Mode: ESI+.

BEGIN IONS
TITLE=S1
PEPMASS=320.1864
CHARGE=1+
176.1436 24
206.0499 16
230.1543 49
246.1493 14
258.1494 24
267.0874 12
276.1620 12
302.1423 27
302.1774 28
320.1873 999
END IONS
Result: Tentative composition C18H26NO4+. Confidence 0.85. Retention time: 41 s.
Assigned peaks: 176.1436 = C12H18N+ | 230.1543 = C15H20NO+ loss of C3H6O3 | 246.1493 = C15H20NO2+ loss of C3H6O2 | 258.1494 = C16H20NO2+ loss of C2H6O2 | 320.1873 = C18H26NO4+ (precursor)

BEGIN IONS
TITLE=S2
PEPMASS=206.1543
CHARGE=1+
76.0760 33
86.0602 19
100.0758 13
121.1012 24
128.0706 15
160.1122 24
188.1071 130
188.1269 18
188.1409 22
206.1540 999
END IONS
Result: Tentative composition C13H20NO+. Retention time: 42 s.

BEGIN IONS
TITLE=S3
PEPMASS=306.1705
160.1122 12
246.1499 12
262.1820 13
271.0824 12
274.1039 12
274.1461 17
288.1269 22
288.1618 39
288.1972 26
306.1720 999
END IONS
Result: C17H24NO4+; most likely C17H23NO4 as [M+H]+. No structure assigned. Retention time: 42 s.

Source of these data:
Source given for the study: environmental samples
Acquired on: Q Exactive
Study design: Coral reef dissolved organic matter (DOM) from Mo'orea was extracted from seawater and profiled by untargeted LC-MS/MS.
Method: Q Exactive LC-MS/MS, PPL extract
Setting: coral reef, Mo'orea
Material: seawater DOM (PPL extract)
Study: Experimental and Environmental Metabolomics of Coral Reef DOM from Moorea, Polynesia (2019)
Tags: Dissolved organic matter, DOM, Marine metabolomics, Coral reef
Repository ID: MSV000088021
